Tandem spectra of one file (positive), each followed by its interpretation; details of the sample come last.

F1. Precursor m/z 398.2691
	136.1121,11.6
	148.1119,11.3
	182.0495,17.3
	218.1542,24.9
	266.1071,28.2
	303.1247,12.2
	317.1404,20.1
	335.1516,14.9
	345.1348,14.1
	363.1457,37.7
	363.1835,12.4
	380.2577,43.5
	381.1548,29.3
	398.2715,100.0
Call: Precursor loses H2O to 380.2577. Small ions: 148.1119 C10H14N+, 136.1121 C9H14N+. Elutes at 307 s.

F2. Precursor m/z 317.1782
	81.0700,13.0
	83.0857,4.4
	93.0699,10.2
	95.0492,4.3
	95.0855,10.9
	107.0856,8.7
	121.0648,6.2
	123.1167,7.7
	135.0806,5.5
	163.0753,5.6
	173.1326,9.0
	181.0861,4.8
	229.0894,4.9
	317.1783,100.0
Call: Tentative formulas, best first: C16H29O4S+ 0.56. The first would be C16H28O4S as [M+H]+. Under C16H29O4S+: assigned ions: 229.0894 C11H17O3S+, 181.0861 C10H13O3+, 173.1326 C13H17+, 163.0753 C10H11O2+, 135.0806 C9H11O+, 123.1167 C9H15+, 121.0648 C8H9O+, 107.0856 C8H11+, 95.0855 C7H11+, 95.0492 C6H7O+, 93.0699 C7H9+, 83.0857 C6H11+, 81.0700 C6H9+. Elutes at 298 s.

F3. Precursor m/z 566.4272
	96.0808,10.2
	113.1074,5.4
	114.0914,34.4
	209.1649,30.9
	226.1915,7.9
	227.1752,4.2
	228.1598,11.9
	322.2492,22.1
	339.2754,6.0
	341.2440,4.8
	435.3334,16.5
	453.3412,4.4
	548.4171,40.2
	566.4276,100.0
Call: [M+H]+ of C30H55N5O5; best candidate, uncertain: O=C1CCCCCNC(=O)CCCCCNC(=O)CCCCCNC(=O)CCCCCNC(=O)CCCCCN1. (p = 0.58). Elutes at 294 s.
Fragment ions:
  m/z 96.0808 C6H10N+
  m/z 113.1074 C6H13N2+
  m/z 114.0914 C6H12NO+
  m/z 209.1649 C12H21N2O+
  m/z 226.1915 C12H24N3O+
  m/z 227.1752 C12H23N2O2+
  m/z 228.1598 C12H22NO3+
  m/z 322.2492 C18H32N3O2+
  m/z 339.2754 C18H35N4O2+
  m/z 341.2440 C18H33N2O4+
  m/z 435.3334 C24H43N4O3+
  m/z 548.4171 C30H54N5O4+ loss of H2O
  m/z 566.4276 C30H56N5O5+ (precursor)
Possible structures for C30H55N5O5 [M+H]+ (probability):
  O=C1CCCCCNC(=O)CCCCCNC(=O)CCCCCNC(=O)CCCCCNC(=O)CCCCCN1 0.58
  none of these 0.42

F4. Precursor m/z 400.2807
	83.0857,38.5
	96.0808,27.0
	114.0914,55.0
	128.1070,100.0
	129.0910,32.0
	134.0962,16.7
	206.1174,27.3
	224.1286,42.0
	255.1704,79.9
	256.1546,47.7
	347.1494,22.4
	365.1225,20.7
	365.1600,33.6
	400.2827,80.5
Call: Best ion formula, uncertain: C20H38N3O5+. This ion alone may not settle the call. (p = 0.58). Elutes at 325 s.
Fragment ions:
  m/z 83.0857 C6H11+
  m/z 96.0808 C6H10N+
  m/z 114.0914 C6H12NO+
  m/z 128.1070 C7H14NO+
  m/z 129.0910 C7H13O2+
  m/z 134.0962 C9H12N+
  m/z 206.1174 C12H16NO2+
  m/z 224.1286 C12H18NO3+
  m/z 255.1704 C13H23N2O3+
  m/z 256.1546 C13H22NO4+
  m/z 400.2827 C20H38N3O5+ (precursor)

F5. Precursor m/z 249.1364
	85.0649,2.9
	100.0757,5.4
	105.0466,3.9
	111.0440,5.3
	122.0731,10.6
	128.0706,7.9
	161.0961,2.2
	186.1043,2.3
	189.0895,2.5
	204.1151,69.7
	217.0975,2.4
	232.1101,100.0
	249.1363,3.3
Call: C11H22ClN2O2+; most likely C11H21ClN2O2 as [M+H]+. No structure assigned. Class: Fatty Acyls. (p = 0.88). Elutes at 289 s.
Fragment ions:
  m/z 100.0757 C5H10NO+
  m/z 111.0440 C6H7O2+
  m/z 122.0731 C5H13ClN+
  m/z 128.0706 C6H10NO2+
  m/z 204.1151 C10H19ClNO+ loss of CH3NO
  m/z 232.1101 C11H19ClNO2+ loss of NH3
  m/z 249.1363 C11H22ClN2O2+ (precursor)
Possible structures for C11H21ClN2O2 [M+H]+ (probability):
  NC(=O)CCCCC(=O)NCCCCCCl (in silico) 0.21
  none of these 0.79

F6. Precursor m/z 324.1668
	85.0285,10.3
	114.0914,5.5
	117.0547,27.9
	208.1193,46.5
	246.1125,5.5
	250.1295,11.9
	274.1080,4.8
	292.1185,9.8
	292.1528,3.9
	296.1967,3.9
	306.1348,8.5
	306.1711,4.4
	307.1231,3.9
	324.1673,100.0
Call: Small ions: 117.0547 C5H9O3+, 114.0914 C6H12NO+, 85.0285 C4H5O2+. Elutes at 305 s.

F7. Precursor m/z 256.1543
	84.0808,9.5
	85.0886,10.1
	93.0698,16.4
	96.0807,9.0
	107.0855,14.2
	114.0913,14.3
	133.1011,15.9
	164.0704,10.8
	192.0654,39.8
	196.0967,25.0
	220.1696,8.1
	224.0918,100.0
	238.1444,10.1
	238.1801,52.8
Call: Best ion formula, uncertain: C13H22NO4+. Elutes at 285 s.

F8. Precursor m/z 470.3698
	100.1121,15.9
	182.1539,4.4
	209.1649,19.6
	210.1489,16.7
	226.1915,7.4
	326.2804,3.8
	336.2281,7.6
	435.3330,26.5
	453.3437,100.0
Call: [M+NH4]+ of C24H44N4O4; best candidate, uncertain: O=C1CCCCC(=O)NCCCCCCNC(=O)CCCCC(=O)NCCCCCCN1. Class: Lactams. (p = 0.68). Elutes at 284 s.
Fragment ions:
  m/z 100.1121 C6H14N+
  m/z 182.1539 C11H20NO+
  m/z 209.1649 C12H21N2O+
  m/z 210.1489 C12H20NO2+
  m/z 226.1915 C12H24N3O+
  m/z 435.3330 C24H43N4O3+ loss of H2O + NH3
  m/z 453.3437 C24H45N4O4+ loss of NH3
Possible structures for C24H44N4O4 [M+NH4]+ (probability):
  O=C1CCCCC(=O)NCCCCCCNC(=O)CCCCC(=O)NCCCCCCN1 0.68
  none of these 0.32

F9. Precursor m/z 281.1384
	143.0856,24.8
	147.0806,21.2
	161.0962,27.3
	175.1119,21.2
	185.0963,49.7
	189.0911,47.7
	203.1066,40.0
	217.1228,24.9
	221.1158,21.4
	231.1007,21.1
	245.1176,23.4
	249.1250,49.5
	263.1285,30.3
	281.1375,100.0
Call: C15H21O5+; most likely C15H20O5 as [M+H]+. No structure assigned. (p = 0.83). Elutes at 302 s.
Fragment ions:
  m/z 143.0856 C11H11+
  m/z 147.0806 C10H11O+
  m/z 161.0962 C11H13O+
  m/z 175.1119 C12H15O+
  m/z 185.0963 C13H13O+ loss of C2H8O4
  m/z 189.0911 C12H13O2+ loss of C3H8O3
  m/z 203.1066 C13H15O2+ loss of C2H6O3
  m/z 217.1228 C14H17O2+ loss of CH2O2 + H2O
  m/z 231.1007 C14H15O3+ loss of CH6O2
  m/z 245.1176 C15H17O3+ loss of 2 H2O
  m/z 263.1285 C15H19O4+ loss of H2O
  m/z 281.1375 C15H21O5+ (precursor)

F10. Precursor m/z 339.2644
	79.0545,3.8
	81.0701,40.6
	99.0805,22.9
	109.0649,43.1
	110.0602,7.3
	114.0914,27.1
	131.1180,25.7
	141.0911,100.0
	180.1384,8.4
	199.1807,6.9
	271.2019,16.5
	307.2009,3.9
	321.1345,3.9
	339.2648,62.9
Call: Best ion formula, uncertain: C19H35N2O3+. (p = 0.72). Elutes at 312 s.
Fragment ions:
  m/z 81.0701 C6H9+
  m/z 99.0805 C6H11O+
  m/z 109.0649 C7H9O+
  m/z 110.0602 C6H8NO+
  m/z 114.0914 C6H12NO+
  m/z 131.1180 C6H15N2O+
  m/z 141.0911 C8H13O2+
  m/z 180.1384 C11H18NO+
  m/z 199.1807 C11H23N2O+
  m/z 271.2019 C14H27N2O3+ loss of C5H8
  m/z 339.2648 C19H35N2O3+ (precursor)

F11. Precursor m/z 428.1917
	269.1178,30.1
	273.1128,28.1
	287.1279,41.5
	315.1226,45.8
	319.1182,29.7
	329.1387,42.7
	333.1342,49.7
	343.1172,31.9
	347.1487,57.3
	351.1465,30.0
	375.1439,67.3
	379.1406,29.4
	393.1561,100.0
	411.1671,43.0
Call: The ion is C20H30NO9+. (p = 1.00). Elutes at 307 s.
Fragment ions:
  m/z 269.1178 C17H17O3+
  m/z 287.1279 C17H19O4+
  m/z 315.1226 C18H19O5+
  m/z 319.1182 C17H19O6+
  m/z 329.1387 C19H21O5+ loss of CH9NO4
  m/z 333.1342 C18H21O6+ loss of C2H9NO3
  m/z 343.1172 C19H19O6+ loss of CH11NO3
  m/z 347.1487 C19H23O6+ loss of CH7NO3
  m/z 375.1439 C20H23O7+ loss of 2 H2O + NH3

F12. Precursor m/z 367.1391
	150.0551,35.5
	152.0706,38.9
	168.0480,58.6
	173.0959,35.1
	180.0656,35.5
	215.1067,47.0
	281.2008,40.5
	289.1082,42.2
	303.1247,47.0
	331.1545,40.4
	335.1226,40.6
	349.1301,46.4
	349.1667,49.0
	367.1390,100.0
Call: C18H23O8+; most likely C18H22O8 as [M+H]+. No structure assigned. This scan alone may not settle the call. (p = 0.84). Elutes at 305 s.
Fragment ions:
  m/z 173.0959 C12H13O+
  m/z 215.1067 C14H15O2+
  m/z 367.1390 C18H23O8+ (precursor)

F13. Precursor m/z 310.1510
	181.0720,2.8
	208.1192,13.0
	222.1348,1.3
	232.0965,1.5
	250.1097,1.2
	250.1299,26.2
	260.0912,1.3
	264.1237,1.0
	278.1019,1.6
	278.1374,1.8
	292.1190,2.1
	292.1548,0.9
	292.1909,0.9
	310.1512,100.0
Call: Best ion formula, uncertain: C13H20N5O4+. (p = 0.60). Elutes at 282 s.
Fragment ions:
  m/z 181.0720 C7H9N4O2+
  m/z 208.1192 C9H14N5O+
  m/z 222.1348 C10H16N5O+ loss of C3H4O3
  m/z 250.1299 C11H16N5O2+ loss of C2H4O2
  m/z 310.1512 C13H20N5O4+ (precursor)

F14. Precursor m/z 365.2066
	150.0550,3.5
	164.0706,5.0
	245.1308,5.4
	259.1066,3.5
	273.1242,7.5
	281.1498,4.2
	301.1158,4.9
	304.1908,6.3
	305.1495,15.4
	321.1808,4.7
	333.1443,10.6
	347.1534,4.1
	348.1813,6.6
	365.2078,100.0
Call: The ion is C19H29N2O5+. This scan alone may not settle the call. (p = 0.96). Elutes at 290 s.
Fragment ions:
  m/z 150.0550 C8H8NO2+
  m/z 164.0706 C9H10NO2+
  m/z 281.1498 C14H21N2O4+ loss of C5H8O
  m/z 304.1908 C18H26NO3+ loss of CH3NO2
  m/z 305.1495 C16H21N2O4+ loss of C3H8O
  m/z 321.1808 C17H25N2O4+ loss of C2H4O
  m/z 348.1813 C19H26NO5+ loss of NH3
  m/z 365.2078 C19H29N2O5+ (precursor)

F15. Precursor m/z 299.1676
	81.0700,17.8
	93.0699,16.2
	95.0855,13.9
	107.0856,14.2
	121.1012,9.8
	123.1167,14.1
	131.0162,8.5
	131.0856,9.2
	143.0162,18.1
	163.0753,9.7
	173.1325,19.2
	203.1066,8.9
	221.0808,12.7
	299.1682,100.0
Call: Best ion formula, uncertain: C16H27O3S+. This scan alone may not settle the call. (p = 0.74). Elutes at 276 s.
Fragment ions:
  m/z 81.0700 C6H9+
  m/z 93.0699 C7H9+
  m/z 95.0855 C7H11+
  m/z 107.0856 C8H11+
  m/z 121.1012 C9H13+
  m/z 123.1167 C9H15+
  m/z 131.0162 C5H7O2S+
  m/z 131.0856 C10H11+
  m/z 143.0162 C6H7O2S+
  m/z 163.0753 C10H11O2+
  m/z 173.1325 C13H17+
  m/z 203.1066 C13H15O2+ loss of C3H12OS
  m/z 299.1682 C16H27O3S+ (precursor)

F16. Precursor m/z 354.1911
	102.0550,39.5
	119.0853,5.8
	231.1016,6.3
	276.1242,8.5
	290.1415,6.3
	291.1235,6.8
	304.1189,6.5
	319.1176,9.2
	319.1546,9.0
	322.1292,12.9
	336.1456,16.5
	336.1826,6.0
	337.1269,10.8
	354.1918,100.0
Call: Best ion formula, uncertain: C18H28NO6+. Elutes at 276 s.

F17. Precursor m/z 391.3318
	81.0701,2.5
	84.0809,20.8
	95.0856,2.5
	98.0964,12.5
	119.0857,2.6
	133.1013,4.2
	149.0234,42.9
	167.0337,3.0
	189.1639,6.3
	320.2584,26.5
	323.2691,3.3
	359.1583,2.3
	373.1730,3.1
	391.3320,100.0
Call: Small ions: 133.1013 C10H13+, 119.0857 C9H11+, 98.0964 C6H12N+, 95.0856 C7H11+, 84.0809 C5H10N+, 81.0701 C6H9+. Commonly read as 84.0809 (lysine or pipecolate immonium), though other structures fit. Elutes at 300 s.

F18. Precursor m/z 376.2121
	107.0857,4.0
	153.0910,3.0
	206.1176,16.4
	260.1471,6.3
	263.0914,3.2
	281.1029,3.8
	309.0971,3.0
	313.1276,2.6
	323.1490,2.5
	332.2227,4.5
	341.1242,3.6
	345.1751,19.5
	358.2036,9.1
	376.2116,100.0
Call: C21H30NO5+; most likely C21H29NO5 as [M+H]+. No structure assigned. Elutes at 303 s.

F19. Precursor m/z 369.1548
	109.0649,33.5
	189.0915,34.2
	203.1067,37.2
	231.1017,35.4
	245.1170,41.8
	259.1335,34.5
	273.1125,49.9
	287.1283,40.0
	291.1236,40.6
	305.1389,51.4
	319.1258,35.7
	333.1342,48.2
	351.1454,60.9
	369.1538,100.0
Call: C18H25O8+; most likely C18H24O8 as [M+H]+. No structure assigned. (p = 0.86). Elutes at 302 s.
Fragment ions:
  m/z 109.0649 C7H9O+
  m/z 189.0915 C12H13O2+
  m/z 203.1067 C13H15O2+
  m/z 231.1017 C14H15O3+
  m/z 245.1170 C15H17O3+
  m/z 259.1335 C16H19O3+
  m/z 273.1125 C16H17O4+ loss of C2H8O4
  m/z 287.1283 C17H19O4+ loss of CH6O4
  m/z 291.1236 C16H19O5+ loss of C2H6O3
  m/z 305.1389 C17H21O5+ loss of CH2O2 + H2O
  m/z 333.1342 C18H21O6+ loss of 2 H2O
  m/z 369.1538 C18H25O8+ (precursor)

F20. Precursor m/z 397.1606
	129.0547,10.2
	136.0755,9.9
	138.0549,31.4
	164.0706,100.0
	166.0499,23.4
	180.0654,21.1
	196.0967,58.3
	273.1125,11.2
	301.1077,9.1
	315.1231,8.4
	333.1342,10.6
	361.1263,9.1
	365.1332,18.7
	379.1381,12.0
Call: Reads as calcium adduct ion (CaC12H29N4O8+). (p = 0.61). Elutes at 285 s.

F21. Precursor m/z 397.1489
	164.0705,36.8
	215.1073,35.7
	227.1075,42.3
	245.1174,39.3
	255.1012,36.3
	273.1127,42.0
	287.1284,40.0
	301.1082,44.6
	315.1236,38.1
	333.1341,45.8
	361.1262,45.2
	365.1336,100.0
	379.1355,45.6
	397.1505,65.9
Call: C19H25O9+; most likely C19H24O9 as [M+H]+. No structure assigned. (p = 0.94). Elutes at 288 s.
Fragment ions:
  m/z 215.1073 C14H15O2+
  m/z 227.1075 C15H15O2+
  m/z 245.1174 C15H17O3+
  m/z 255.1012 C16H15O3+
  m/z 273.1127 C16H17O4+
  m/z 287.1284 C17H19O4+
  m/z 315.1236 C18H19O5+ loss of CH6O4
  m/z 333.1341 C18H21O6+ loss of CH2O2 + H2O
  m/z 397.1505 C19H25O9+ (precursor)

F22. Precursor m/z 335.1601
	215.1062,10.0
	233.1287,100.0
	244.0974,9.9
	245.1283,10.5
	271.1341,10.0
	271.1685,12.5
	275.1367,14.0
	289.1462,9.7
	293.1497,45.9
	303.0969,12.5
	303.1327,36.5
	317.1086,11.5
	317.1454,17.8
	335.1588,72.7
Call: Best ion formula, uncertain: C17H23N2O5+. (p = 0.88). Elutes at 277 s.
Fragment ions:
  m/z 215.1062 C14H15O2+
  m/z 233.1287 C13H17N2O2+
  m/z 244.0974 C14H14NO3+ loss of C3H9NO2
  m/z 245.1283 C14H17N2O2+ loss of C3H6O3
  m/z 293.1497 C15H21N2O4+ loss of C2H2O
  m/z 335.1588 C17H23N2O5+ (precursor)

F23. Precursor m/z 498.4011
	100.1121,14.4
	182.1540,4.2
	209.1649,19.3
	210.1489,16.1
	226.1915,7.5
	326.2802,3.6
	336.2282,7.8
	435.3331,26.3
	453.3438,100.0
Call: Precursor loses C2H7N to 453.3438. Small ions: 100.1121 C6H14N+. Elutes at 283 s.

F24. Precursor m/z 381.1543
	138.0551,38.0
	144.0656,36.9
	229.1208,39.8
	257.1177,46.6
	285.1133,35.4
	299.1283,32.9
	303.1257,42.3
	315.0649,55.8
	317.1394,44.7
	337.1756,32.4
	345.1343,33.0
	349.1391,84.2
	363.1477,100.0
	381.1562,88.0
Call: C19H25O8+; most likely C19H24O8 as [M+H]+. No structure assigned. Elutes at 303 s.

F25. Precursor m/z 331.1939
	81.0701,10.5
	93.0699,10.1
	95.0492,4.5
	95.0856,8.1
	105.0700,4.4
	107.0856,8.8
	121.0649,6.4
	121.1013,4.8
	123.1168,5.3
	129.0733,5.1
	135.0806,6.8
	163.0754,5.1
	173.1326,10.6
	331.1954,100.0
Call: Small ions: 173.1326 C13H17+, 123.1168 C9H15+, 121.1013 C9H13+, 121.0649 C8H9O+, 107.0856 C8H11+, 105.0700 C8H9+, 95.0856 C7H11+, 95.0492 C6H7O+, 93.0699 C7H9+, 81.0701 C6H9+. Tentative formulas, best first: C17H31O4S+ 0.39. Elutes at 303 s.

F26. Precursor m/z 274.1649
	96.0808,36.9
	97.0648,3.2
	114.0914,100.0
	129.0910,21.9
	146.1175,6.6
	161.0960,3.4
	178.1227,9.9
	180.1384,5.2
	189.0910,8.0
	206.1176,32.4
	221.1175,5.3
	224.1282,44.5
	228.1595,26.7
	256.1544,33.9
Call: [M+H]+ of C13H23NO5; best candidate, uncertain: 6-[(6-methoxy-6-oxohexyl)amino]-6-oxohexanoic acid, COC(=O)CCCCCNC(=O)CCCCC(=O)O. Class: Fatty Acyls. (p = 0.67). Elutes at 295 s.
Fragment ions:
  m/z 96.0808 C6H10N+
  m/z 114.0914 C6H12NO+
  m/z 129.0910 C7H13O2+
  m/z 146.1175 C7H16NO2+
  m/z 178.1227 C11H16NO+ loss of C2H8O4
  m/z 180.1384 C11H18NO+ loss of C2H6O4
  m/z 189.0910 C12H13O2+ loss of CH11NO3
  m/z 206.1176 C12H16NO2+ loss of CH8O3
  m/z 221.1175 C13H17O3+ loss of 2 H2O + NH3
  m/z 224.1282 C12H18NO3+ loss of CH6O2
  m/z 228.1595 C12H22NO3+ loss of CH2O2
  m/z 256.1544 C13H22NO4+ loss of H2O
Possible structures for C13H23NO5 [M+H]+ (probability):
  6-[(6-methoxy-6-oxohexyl)amino]-6-oxohexanoic acid, COC(=O)CCCCCNC(=O)CCCCC(=O)O 0.67
  none of these 0.33

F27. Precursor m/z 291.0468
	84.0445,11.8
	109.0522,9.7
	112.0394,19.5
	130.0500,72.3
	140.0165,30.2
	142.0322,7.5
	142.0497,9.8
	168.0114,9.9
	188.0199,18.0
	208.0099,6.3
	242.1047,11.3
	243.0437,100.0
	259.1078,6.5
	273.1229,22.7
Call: C10H15N2O4S2+; most likely C10H14N2O4S2 as [M+H]+. No structure assigned. Class: Carboxylic acids and derivatives. (p = 0.71). Elutes at 293 s.
Fragment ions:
  m/z 84.0445 C4H6NO+
  m/z 112.0394 C5H6NO2+
  m/z 130.0500 C5H8NO3+
  m/z 140.0165 C6H6NOS+
  m/z 142.0322 C6H8NOS+
  m/z 142.0497 C6H8NO3+
  m/z 168.0114 C7H6NO2S+
  m/z 188.0199 C7H10NOS2+
  m/z 208.0099 C6H10NO3S2+ loss of C4H5NO
  m/z 243.0437 C9H11N2O4S+ loss of CH4S

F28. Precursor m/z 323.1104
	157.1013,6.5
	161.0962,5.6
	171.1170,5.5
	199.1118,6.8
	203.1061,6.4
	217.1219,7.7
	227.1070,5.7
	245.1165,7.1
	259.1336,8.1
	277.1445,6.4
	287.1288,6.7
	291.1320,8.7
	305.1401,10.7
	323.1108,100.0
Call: The ion is C14H20NaO7+. This ion alone may not settle the call. (p = 0.91). Elutes at 323 s.
Fragment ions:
  m/z 157.1013 C12H13+
  m/z 161.0962 C11H13O+
  m/z 171.1170 C13H15+
  m/z 203.1061 C13H15O2+
  m/z 323.1108 C14H20NaO7+ (precursor)

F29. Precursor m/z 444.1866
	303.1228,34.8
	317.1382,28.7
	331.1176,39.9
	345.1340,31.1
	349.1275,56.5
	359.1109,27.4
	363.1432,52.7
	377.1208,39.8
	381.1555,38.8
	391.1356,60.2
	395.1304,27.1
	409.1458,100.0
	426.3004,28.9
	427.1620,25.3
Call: C20H30NO10+; most likely C20H26O10 as [M+NH4]+. No structure assigned. (p = 0.95). Elutes at 311 s.
Fragment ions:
  m/z 303.1228 C17H19O5+
  m/z 317.1382 C18H21O5+
  m/z 331.1176 C18H19O6+
  m/z 345.1340 C19H21O6+ loss of CH9NO4
  m/z 349.1275 C18H21O7+ loss of C2H9NO3
  m/z 363.1432 C19H23O7+ loss of CH7NO3
  m/z 381.1555 C19H25O8+ loss of CH5NO2

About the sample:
Source given for the study: environmental samples
Acquired on: Q Exactive
Preparation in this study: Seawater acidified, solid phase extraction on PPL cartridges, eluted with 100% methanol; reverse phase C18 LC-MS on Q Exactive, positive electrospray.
Extract: solid phase extraction (PPL), methanol
Material: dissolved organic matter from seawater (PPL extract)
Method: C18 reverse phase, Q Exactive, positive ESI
Data set: Lab ETNP 2017 and 2018
